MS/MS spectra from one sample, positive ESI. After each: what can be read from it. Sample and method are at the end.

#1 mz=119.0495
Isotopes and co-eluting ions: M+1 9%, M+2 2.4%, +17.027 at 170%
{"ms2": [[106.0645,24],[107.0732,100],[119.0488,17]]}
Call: Tentative composition C8H7O+. May be an in-source fragment. Some main peaks are unassigned, so the spectrum may be mixed. Eluted at 73 s. Energy setting: 15.

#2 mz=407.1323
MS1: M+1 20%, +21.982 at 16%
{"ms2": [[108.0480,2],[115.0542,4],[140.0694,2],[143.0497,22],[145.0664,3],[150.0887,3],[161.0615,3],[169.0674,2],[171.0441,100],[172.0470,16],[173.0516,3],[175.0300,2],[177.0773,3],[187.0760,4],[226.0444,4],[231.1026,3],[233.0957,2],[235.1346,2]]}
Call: Formula candidates: C14H24N4O8P+ (93% of fragment height). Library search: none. Eluted at 154 s. Energy setting: 15.

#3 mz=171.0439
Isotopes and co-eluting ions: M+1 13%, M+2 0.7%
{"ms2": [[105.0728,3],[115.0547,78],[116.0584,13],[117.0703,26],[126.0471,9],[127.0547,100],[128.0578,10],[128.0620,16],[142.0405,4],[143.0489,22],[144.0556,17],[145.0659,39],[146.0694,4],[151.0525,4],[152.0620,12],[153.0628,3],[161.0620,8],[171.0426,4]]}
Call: Ion C11H7O2+, likely [M+H]+ of C11H6O2; structure open. (p = 0.78). Eluted at 162 s. Energy setting: 15.
Annotated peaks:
- m/z 171.0426 C11H7O2+ (precursor)
- m/z 143.0489 C10H7O+ (CO lost)
- m/z 127.0547 C10H7+ (CO2 lost)
- m/z 115.0547 C9H7+ (C2O2 lost)

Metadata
Instrument: Waters SYNAPT G2-S
